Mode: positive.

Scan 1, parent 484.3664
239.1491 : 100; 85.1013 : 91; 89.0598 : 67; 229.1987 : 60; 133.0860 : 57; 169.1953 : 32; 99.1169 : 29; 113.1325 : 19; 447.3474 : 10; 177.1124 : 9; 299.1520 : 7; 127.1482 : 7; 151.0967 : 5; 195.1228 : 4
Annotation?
Tentative composition C24H54NO6S+. Retention time: 656 s.
Annotated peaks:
m/z 85.1013 C6H13+
m/z 99.1169 C7H15+
m/z 113.1325 C8H17+
m/z 127.1482 C9H19+
m/z 151.0967 C6H15O4+
m/z 169.1953 C12H25+
m/z 195.1228 C8H19O5+
m/z 229.1987 C14H29S+
m/z 239.1491 C10H23O6+
m/z 299.1520 C12H27O6S+

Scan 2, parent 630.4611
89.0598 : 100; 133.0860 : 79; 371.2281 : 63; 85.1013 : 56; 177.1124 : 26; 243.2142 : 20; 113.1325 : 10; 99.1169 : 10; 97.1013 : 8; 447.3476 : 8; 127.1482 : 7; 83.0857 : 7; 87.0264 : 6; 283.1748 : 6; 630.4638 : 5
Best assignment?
Small ions: 133.0860 C6H13O3+, 127.1482 C9H19+, 113.1325 C8H17+, 99.1169 C7H15+, 97.1013 C7H13+, 89.0598 C4H9O2+, 85.1013 C6H13+, 83.0857 C6H11+. Formula: undetermined. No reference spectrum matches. Retention time: 657 s.

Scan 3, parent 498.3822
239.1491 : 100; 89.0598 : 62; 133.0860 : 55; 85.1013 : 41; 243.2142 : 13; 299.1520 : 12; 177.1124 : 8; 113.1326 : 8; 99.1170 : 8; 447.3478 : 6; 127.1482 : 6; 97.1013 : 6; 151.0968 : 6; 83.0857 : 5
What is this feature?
Small ions: 151.0968 C6H15O4+, 133.0860 C6H13O3+, 127.1482 C9H19+, 113.1326 C8H17+, 99.1170 C7H15+, 97.1013 C7H13+, 89.0598 C4H9O2+, 85.1013 C6H13+, 83.0857 C6H11+. Formula: undetermined. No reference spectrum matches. Retention time: 657 s.

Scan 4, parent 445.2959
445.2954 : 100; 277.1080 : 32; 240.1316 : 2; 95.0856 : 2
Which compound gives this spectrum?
Candidate ion formulas, none certain: C27H41O5+ (score 0.46, explains 87%). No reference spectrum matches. Retention time: 658 s.

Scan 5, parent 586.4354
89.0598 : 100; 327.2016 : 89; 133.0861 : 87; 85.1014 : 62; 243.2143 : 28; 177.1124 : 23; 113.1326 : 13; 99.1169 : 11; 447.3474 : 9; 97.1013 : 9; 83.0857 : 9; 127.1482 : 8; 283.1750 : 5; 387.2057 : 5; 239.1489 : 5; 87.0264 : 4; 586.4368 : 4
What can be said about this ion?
Small ions: 133.0861 C6H13O3+, 127.1482 C9H19+, 113.1326 C8H17+, 99.1169 C7H15+, 97.1013 C7H13+, 89.0598 C4H9O2+, 85.1014 C6H13+, 83.0857 C6H11+. Formula: undetermined. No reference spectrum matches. Retention time: 658 s.

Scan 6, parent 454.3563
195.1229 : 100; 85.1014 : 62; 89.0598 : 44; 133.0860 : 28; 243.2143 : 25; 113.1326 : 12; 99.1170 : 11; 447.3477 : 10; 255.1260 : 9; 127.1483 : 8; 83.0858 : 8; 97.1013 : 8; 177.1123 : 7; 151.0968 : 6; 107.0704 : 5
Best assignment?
Small ions: 151.0968 C6H15O4+, 133.0860 C6H13O3+, 127.1483 C9H19+, 113.1326 C8H17+, 107.0704 C4H11O3+, 99.1170 C7H15+, 97.1013 C7H13+, 89.0598 C4H9O2+, 85.1014 C6H13+, 83.0858 C6H11+. Formula: undetermined. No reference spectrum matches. Retention time: 662 s.

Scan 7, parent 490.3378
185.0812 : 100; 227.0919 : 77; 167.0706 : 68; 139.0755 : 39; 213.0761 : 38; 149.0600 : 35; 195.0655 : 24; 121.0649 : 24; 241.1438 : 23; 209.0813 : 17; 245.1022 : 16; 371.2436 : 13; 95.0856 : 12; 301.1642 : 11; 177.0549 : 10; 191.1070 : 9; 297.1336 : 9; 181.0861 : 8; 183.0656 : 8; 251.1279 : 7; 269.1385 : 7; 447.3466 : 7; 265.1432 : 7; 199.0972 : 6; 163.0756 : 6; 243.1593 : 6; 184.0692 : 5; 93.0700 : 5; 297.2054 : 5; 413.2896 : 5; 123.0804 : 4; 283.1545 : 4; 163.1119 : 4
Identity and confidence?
Likely formula C25H44O8 ([M+NH4]+, ion C25H48NO8+). Class: Carboxylic acids and derivatives. Retention time: 662 s.
Annotated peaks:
m/z 93.0700 C7H9+
m/z 95.0856 C7H11+
m/z 121.0649 C8H9O+
m/z 123.0804 C8H11O+
m/z 139.0755 C8H11O2+
m/z 149.0600 C9H9O2+
m/z 163.0756 C10H11O2+
m/z 163.1119 C11H15O+
m/z 167.0706 C9H11O3+
m/z 177.0549 C10H9O3+
m/z 181.0861 C10H13O3+
m/z 183.0656 C9H11O4+
m/z 185.0812 C9H13O4+
m/z 191.1070 C12H15O2+
m/z 195.0655 C10H11O4+
m/z 199.0972 C10H15O4+
m/z 209.0813 C11H13O4+
m/z 213.0761 C10H13O5+
m/z 227.0919 C11H15O5+
m/z 241.1438 C13H21O4+
m/z 243.1593 C13H23O4+
m/z 245.1022 C11H17O6+
m/z 251.1279 C14H19O4+
m/z 265.1432 C15H21O4+
m/z 269.1385 C14H21O5+
m/z 297.2054 C17H29O4+
m/z 301.1642 C15H25O6+
m/z 371.2436 C20H35O6+
m/z 413.2896 C23H41O6+ (C2H7NO2 lost)

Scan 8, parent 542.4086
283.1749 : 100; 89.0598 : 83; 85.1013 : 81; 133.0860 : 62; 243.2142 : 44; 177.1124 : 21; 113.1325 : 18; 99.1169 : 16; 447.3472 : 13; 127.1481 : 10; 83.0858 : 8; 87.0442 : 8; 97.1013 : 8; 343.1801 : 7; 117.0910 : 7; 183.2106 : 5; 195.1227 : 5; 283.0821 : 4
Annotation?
Small ions: 133.0860 C6H13O3+, 127.1481 C9H19+, 117.0910 C6H13O2+, 113.1325 C8H17+, 99.1169 C7H15+, 97.1013 C7H13+, 89.0598 C4H9O2+, 87.0442 C4H7O2+, 85.1013 C6H13+, 83.0858 C6H11+. Formula: undetermined. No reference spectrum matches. Retention time: 663 s.

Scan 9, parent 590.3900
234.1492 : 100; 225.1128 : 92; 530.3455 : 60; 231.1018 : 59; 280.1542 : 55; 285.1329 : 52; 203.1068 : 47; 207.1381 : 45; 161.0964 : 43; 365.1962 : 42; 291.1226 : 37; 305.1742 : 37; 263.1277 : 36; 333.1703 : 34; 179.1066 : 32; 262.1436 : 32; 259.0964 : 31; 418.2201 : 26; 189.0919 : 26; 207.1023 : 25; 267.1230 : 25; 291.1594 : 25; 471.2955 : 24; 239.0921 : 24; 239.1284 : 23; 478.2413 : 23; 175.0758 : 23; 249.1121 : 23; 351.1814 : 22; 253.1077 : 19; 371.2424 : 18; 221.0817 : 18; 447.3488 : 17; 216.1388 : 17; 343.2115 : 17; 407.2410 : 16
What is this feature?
Candidate ion formulas, none certain: C30H56NO10+ (score 0.71, explains 91%). If C30H56NO10+: assigned ions: 471.2955 C25H43O8+, 447.3488 C28H47O4+, 371.2424 C20H35O6+, 343.2115 C18H31O6+, 305.1742 C18H25O4+, 291.1594 C17H23O4+, 291.1226 C16H19O5+, 285.1329 C14H21O6+, 280.1542 C15H22NO4+, 267.1230 C14H19O5+, 263.1277 C15H19O4+, 262.1436 C15H20NO3+, 259.0964 C15H15O4+, 253.1077 C13H17O5+, 249.1121 C14H17O4+, 239.1284 C13H19O4+, 239.0921 C12H15O5+, 234.1492 C14H20NO2+, 231.1018 C14H15O3+, 225.1128 C12H17O4+, 221.0817 C12H13O4+, 216.1388 C14H18NO+, 207.1381 C13H19O2+, 207.1023 C12H15O3+, 203.1068 C13H15O2+, 189.0919 C12H13O2+, 179.1066 C11H15O2+, 175.0758 C11H11O2+, 161.0964 C11H13O+. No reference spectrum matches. Retention time: 664 s.

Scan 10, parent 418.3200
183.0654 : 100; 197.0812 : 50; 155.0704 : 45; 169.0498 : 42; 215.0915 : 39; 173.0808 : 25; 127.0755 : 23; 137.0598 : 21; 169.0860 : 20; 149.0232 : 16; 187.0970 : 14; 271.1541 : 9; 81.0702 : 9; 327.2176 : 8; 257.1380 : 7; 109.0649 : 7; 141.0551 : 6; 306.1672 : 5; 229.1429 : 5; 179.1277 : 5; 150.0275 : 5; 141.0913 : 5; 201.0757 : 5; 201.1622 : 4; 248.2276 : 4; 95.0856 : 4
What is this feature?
Small ions: 169.0498 C8H9O4+, 155.0704 C8H11O3+, 141.0551 C7H9O3+, 127.0755 C7H11O2+, 109.0649 C7H9O+, 81.0702 C6H9+. Formula: undetermined. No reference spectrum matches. Retention time: 671 s.

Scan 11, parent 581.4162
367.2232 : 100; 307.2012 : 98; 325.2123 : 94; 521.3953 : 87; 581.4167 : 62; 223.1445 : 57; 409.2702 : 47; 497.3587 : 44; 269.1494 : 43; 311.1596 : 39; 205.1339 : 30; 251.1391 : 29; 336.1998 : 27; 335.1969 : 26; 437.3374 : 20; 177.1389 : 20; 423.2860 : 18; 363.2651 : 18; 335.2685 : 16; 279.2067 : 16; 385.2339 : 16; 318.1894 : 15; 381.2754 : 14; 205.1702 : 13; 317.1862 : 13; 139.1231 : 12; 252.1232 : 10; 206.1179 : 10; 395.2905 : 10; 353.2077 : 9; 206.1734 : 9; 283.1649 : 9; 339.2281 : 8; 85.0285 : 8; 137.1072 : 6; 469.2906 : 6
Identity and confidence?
Likely formula C32H56N2O7 ([M+H]+, ion C32H57N2O7+). Another ion of the same compound would help confirm this. Retention time: 672 s.
Annotated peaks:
m/z 85.0285 C4H5O2+
m/z 137.1072 C8H13N2+
m/z 139.1231 C8H15N2+
m/z 177.1389 C11H17N2+
m/z 205.1339 C12H17N2O+
m/z 205.1702 C13H21N2+
m/z 206.1179 C12H16NO2+
m/z 223.1445 C12H19N2O2+
m/z 251.1391 C13H19N2O3+
m/z 252.1232 C13H18NO4+
m/z 269.1494 C13H21N2O4+
m/z 279.2067 C16H27N2O2+
m/z 283.1649 C14H23N2O4+
m/z 307.2012 C17H27N2O3+
m/z 311.1596 C15H23N2O5+
m/z 317.1862 C18H25N2O3+
m/z 325.2123 C17H29N2O4+
m/z 335.1969 C18H27N2O4+
m/z 335.2685 C20H35N2O2+
m/z 339.2281 C18H31N2O4+
m/z 353.2077 C18H29N2O5+
m/z 363.2651 C21H35N2O3+
m/z 367.2232 C19H31N2O5+
m/z 381.2754 C21H37N2O4+
m/z 385.2339 C19H33N2O6+
m/z 395.2905 C22H39N2O4+
m/z 409.2702 C22H37N2O5+
m/z 423.2860 C23H39N2O5+
m/z 437.3374 C25H45N2O4+
m/z 469.2906 C24H41N2O7+
m/z 497.3587 C27H49N2O6+ (C5H8O lost)
m/z 521.3953 C30H53N2O5+ (C2H4O2 lost)
m/z 581.4167 precursor

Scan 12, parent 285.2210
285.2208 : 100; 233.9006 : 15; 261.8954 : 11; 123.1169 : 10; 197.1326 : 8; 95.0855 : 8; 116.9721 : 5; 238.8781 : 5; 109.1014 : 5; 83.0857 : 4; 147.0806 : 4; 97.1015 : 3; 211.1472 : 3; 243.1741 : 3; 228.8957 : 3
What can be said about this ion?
Tentative composition C20H29O+. Retention time: 673 s.
Annotated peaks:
m/z 83.0857 C6H11+
m/z 95.0855 C7H11+
m/z 97.1015 C7H13+
m/z 109.1014 C8H13+
m/z 123.1169 C9H15+
m/z 147.0806 C10H11O+
m/z 197.1326 C15H17+ (C5H12O lost)
m/z 243.1741 C17H23O+ (C3H6 lost)
m/z 285.2208 precursor

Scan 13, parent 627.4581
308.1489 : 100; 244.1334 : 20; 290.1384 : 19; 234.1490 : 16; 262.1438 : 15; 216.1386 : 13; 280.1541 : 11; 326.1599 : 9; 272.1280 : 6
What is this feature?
Candidate ion formulas, none certain: C34H63N2O8+ (score 0.63, explains 100%). If C34H63N2O8+: assigned ions: 326.1599 C16H24NO6+, 308.1489 C16H22NO5+, 290.1384 C16H20NO4+, 280.1541 C15H22NO4+, 272.1280 C16H18NO3+, 262.1438 C15H20NO3+, 244.1334 C15H18NO2+, 234.1490 C14H20NO2+, 216.1386 C14H18NO+. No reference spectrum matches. Retention time: 673 s.

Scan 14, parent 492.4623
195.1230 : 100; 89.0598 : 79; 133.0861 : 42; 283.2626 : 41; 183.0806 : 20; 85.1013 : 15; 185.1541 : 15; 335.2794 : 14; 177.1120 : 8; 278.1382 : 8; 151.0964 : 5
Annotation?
Tentative composition C28H62NO5+. Retention time: 677 s.
Candidates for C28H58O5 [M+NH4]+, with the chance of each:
1-[2-[2-[2-(2-decoxyethoxy)ethoxy]ethoxy]ethoxy]decane, CCCCCCCCCCOCCOCCOCCOCCOCCCCCCCCCC (0.27)
something else (0.73)
Annotated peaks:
m/z 85.1013 C6H13+
m/z 151.0964 C6H15O4+
m/z 185.1541 C11H21O2+
m/z 195.1230 C8H19O5+
m/z 335.2794 C18H39O5+

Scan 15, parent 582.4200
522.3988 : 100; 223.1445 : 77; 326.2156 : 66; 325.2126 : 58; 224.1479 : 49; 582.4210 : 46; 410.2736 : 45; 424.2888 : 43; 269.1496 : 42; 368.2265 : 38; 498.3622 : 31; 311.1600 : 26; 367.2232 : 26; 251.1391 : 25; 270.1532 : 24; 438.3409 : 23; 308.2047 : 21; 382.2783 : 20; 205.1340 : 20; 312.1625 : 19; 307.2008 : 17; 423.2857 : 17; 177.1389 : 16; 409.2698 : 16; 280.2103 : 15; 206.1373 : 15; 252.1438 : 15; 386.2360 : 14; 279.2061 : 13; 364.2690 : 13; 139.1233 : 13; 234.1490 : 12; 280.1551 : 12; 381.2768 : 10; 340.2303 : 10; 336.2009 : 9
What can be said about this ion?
Mass differences fit C2H4O2 to 522.3988. Small ions: 139.1233 C8H15N2+. Formula: undetermined. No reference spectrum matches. Retention time: 679 s.

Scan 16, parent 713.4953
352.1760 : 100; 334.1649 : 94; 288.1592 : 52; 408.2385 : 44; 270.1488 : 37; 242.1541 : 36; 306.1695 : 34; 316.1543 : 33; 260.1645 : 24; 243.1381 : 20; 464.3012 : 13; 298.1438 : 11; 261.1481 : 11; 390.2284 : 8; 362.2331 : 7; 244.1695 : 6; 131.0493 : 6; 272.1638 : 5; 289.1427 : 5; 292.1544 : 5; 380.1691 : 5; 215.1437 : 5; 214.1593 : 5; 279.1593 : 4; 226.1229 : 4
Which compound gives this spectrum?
Candidate ion formulas, none certain: C38H69N2O10+ (score 0.21, explains 100%). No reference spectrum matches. Retention time: 684 s.

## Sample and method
Species: Pseudo-nitzschia delicatissima
Mass spectrometer: Q-Exactive
Material: culture dissolved organic matter
Extract: unfiltered
Study: Pseudonitzschia Metabolomes
Keywords: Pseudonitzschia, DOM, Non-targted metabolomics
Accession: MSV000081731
